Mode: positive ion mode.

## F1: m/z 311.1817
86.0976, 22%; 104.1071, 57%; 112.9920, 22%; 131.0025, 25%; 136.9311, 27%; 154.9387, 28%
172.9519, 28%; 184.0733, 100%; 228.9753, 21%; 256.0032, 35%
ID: Small ions: 104.1071 C5H14NO+. Retention 427 s.

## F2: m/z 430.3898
85.0294, 7% C4H5O2+; 311.2951, 100% C20H39O2+; 312.2986, 23%; 313.3014, 2%; 428.3743, 6%; 430.3899, 10% C25H52NO4+ precursor
ID: Tentatively bis(2-hydroxyethyl)-methyl-(2-octadecanoyloxyethyl)azanium, CCCCCCCCCCCCCCCCCC(=O)OCC[N+](C)(CCO)CCO or a related isomer (C25H52NO4, [M]+). (p = 0.62). Retention 451 s.
Candidates, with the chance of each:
  bis(2-hydroxyethyl)-methyl-(2-octadecanoyloxyethyl)azanium, CCCCCCCCCCCCCCCCCC(=O)OCC[N+](C)(CCO)CCO as [M]+ (62%)
  2-(2-prop-2-enoxyethoxy)ethyl octadecanoate, C=CCOCCOCCOC(=O)CCCCCCCCCCCCCCCCC as [M+NH4]+ (4%)
  2-[2-[2-(methylamino)ethoxy]ethoxy]ethyl octadecanoate, CCCCCCCCCCCCCCCCCC(=O)OCCOCCOCCNC as [M+H]+ (3%)
  something else (31%)

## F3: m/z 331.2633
91.0550, 100% C7H7+; 93.0697, 28% C7H9+; 95.0868, 30%; 105.0705, 85% C8H9+; 119.0855, 84% C9H11+; 131.0863, 53% C10H11+
133.1012, 58% C10H13+; 145.1010, 27% C11H13+; 240.2692, 32%; 331.2630, 34% C22H35O2+ precursor
ID: C22H35O2+; most likely C22H34O2 as [M+H]+. No structure assigned. Class: Fatty Acyls. (p = 0.78). Retention 429 s.

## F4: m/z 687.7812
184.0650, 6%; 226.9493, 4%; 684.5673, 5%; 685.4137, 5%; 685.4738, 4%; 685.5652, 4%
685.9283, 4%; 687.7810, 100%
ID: Likely inorganic or metal-containing ion. This scan alone may not settle the call. (p = 0.70). Retention 624 s.

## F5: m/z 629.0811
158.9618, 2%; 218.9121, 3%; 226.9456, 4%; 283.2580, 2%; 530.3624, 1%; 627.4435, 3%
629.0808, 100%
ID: Likely inorganic or metal-containing ion. (p = 0.80). Retention 642 s.

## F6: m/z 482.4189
85.0292, 49% C4H5O2+; 86.0323, 3%; 144.1009, 9%; 184.0702, 3%; 269.1722, 3%; 423.3449, 6%
424.3491, 3%; 479.3119, 11%; 480.3127, 11%; 482.4194, 100% C29H56NO4+ precursor
ID: Ion formula probably C29H56NO4+. This scan alone may not settle the call. (p = 0.63). Retention 499 s.

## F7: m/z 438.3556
86.0976, 3% C5H12N+; 114.0912, 4% C6H12NO+; 125.0006, 3%; 132.1021, 54% C6H14NO2+; 133.1062, 4%; 155.0111, 5%
183.0430, 4%; 184.0731, 9%; 313.2713, 4%; 438.3563, 100% C24H49NNaO4+ precursor
ID: C24H49NNaO4+; most likely C24H49NO4 as [M+Na]+. No structure assigned. This scan alone may not settle the call. (p = 0.73). Retention 444 s.
Candidates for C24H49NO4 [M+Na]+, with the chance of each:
  CCCCCCCCCCCCCCCCCC(=O)OCCN(CCO)CCO (37%)
  something else (63%)

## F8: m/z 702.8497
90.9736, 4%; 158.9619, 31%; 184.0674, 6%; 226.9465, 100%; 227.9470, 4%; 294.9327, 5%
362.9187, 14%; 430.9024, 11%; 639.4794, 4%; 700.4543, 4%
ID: Reads as salt cluster ion (C7H14O21P2Na9+). (p = 0.82). Retention 663 s.

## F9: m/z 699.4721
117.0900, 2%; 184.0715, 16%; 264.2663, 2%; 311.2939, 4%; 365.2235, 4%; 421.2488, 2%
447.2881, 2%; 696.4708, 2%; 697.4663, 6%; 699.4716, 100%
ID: Ion formula probably C37H68N2O8P+. This scan alone may not settle the call. Retention 536 s.

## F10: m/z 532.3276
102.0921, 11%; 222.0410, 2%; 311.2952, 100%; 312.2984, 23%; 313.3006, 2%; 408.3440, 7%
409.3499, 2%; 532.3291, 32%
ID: Candidate ion formulas, none certain: C31H50NO2S2+, score 0.19. Small ions: 102.0921 C5H12NO+. Retention 450 s.

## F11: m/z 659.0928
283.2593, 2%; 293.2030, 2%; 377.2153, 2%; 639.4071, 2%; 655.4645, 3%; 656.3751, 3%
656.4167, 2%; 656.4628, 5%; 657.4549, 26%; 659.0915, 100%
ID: Likely inorganic or metal-containing ion. This scan alone may not settle the call. (p = 0.78). Retention 580 s.

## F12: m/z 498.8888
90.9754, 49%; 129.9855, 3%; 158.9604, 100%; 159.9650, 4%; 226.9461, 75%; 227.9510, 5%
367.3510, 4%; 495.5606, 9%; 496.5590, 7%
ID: Likely inorganic or metal-containing ion. This scan alone may not settle the call. (p = 0.52). Retention 643 s.

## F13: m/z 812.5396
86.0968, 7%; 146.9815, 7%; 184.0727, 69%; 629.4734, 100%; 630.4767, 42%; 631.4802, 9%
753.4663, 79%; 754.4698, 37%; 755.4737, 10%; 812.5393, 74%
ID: Ion formula probably C42H80NNaO10P+. Retention 506 s.

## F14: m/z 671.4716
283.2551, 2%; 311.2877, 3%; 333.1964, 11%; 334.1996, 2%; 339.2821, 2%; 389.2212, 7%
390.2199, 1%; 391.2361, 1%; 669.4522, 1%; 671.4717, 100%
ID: Candidate ion formulas, none certain: C34H69N2NaO7P+, score 0.12. Retention 600 s.

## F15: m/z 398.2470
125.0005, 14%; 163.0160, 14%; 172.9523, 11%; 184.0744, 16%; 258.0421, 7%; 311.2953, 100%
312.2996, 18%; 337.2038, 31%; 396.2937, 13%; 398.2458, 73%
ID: Unknown. Retention 465 s.

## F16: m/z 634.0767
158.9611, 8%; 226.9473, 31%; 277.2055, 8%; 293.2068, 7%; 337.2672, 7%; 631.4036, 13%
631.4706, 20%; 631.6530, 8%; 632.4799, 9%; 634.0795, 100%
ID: Likely inorganic or metal-containing ion. This scan alone may not settle the call. (p = 0.73). Retention 600 s.

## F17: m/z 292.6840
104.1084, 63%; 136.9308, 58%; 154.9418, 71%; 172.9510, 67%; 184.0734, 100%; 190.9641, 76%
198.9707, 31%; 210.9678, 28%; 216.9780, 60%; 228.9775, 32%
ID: Likely inorganic or metal-containing ion. (p = 0.80). Retention 437 s.

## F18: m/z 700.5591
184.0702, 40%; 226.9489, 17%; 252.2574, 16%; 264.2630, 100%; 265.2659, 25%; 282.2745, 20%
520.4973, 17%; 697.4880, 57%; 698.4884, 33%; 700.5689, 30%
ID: Neutral losses: C6H12O6 to 520.4973. Retention 595 s.

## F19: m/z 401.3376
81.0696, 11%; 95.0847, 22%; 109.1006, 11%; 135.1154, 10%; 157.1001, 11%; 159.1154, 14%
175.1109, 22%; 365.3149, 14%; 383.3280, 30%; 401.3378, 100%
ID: Neutral losses: H2O to 383.3280. Small ions: 81.0696 C6H9+. Retention 532 s.

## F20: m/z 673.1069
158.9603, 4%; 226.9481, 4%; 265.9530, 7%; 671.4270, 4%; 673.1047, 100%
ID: Likely inorganic or metal-containing ion. (p = 0.65). Retention 628 s.

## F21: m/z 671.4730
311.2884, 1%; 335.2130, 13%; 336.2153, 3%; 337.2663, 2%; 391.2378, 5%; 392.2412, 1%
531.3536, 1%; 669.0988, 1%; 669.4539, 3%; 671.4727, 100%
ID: Candidate ion formulas, none certain: C34H69N2NaO7P+, score 0.65. If right, neutral C34H69N2O7P, [M+Na]+. Assuming C34H69N2NaO7P+: fragment formulas: 531.3536 C25H53N2NaO6P+, 391.2378 C18H36N2O5P+. Retention 570 s.

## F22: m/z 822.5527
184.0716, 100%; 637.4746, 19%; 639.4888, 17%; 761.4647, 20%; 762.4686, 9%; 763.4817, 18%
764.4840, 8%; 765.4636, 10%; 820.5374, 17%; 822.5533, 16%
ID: Neutral losses: C3H9N to 763.4817. Retention 536 s.

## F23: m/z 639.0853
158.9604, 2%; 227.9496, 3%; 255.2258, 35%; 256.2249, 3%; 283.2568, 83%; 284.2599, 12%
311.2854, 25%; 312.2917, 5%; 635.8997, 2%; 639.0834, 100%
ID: Likely inorganic or metal-containing ion. This scan alone may not settle the call. (p = 0.78). Retention 617 s.

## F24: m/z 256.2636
74.0598, 6% C3H8NO+; 81.0715, 5%; 83.0882, 5%; 88.0766, 8% C4H10NO+; 93.0703, 7% C7H9+; 95.0865, 7% C7H11+
97.0650, 7% C6H9O+; 102.0902, 11%; 116.1065, 5% C6H14NO+; 256.2640, 100% C16H34NO+ precursor
ID: C16H34NO+; most likely C16H33NO as [M+H]+. No structure assigned. (p = 0.90). Retention 467 s.

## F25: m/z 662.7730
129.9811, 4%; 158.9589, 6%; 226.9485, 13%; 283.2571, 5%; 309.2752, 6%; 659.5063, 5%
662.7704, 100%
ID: Likely inorganic or metal-containing ion. (p = 0.65). Retention 652 s.

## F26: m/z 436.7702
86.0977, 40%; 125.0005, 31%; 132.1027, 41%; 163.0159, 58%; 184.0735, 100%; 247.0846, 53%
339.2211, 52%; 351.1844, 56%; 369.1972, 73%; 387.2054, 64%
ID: Small ions: 132.1027 C6H14NO2+. Retention 449 s.

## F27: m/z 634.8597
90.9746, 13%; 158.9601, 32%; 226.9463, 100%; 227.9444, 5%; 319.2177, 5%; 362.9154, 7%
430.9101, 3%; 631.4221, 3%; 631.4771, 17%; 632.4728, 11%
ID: Likely inorganic or metal-containing ion. (p = 0.80). Retention 642 s.

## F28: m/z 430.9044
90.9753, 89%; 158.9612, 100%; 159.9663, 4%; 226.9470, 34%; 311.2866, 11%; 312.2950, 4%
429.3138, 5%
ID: Likely inorganic or metal-containing ion. (p = 0.80). Retention 660 s.

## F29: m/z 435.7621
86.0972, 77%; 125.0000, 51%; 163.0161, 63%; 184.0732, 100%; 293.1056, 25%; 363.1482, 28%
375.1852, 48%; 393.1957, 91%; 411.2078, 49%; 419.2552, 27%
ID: Small ions: 86.0972 C5H12N+. Retention 465 s.

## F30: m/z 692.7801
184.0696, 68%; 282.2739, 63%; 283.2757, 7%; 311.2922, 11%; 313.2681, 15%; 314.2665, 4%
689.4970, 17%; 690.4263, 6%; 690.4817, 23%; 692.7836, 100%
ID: Likely inorganic or metal-containing ion. This scan alone may not settle the call. (p = 0.78). Retention 589 s.

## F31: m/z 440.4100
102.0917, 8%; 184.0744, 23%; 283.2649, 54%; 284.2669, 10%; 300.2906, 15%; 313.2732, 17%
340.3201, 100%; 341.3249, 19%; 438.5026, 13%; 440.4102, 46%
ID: Composition C27H54NO3+; not identified further. This scan alone may not settle the call. Retention 437 s.

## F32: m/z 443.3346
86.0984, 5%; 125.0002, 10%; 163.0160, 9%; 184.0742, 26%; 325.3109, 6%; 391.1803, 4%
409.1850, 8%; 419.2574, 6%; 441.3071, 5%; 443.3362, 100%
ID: Unknown. Retention 461 s.

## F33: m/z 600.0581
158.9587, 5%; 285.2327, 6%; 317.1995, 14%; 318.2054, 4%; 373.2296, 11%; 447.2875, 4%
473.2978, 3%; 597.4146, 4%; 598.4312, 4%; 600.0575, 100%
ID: Likely inorganic or metal-containing ion. This scan alone may not settle the call. (p = 0.77). Retention 591 s.

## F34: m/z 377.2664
86.0613, 17%; 117.0709, 13% C9H9+; 119.0863, 68% C9H11+; 131.0030, 12%; 145.1021, 100% C11H13+; 146.1054, 9%
159.1181, 34% C12H15+; 337.2047, 31%; 338.2097, 10%; 377.2672, 43% C21H38NaO4+ precursor
ID: A weak lead: MG 18:2, C21H38O4, [M+Na]+. Another ion of the same compound would help confirm this. (p = 0.67). Retention 453 s.

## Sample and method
Source: Mus musculus
MS platform: impact
Preparation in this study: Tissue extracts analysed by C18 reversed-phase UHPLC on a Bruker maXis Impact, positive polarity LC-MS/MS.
Method: C18 RP-UHPLC positive maXis Impact
Treatment: GBS colonization
Material: uterus
Repository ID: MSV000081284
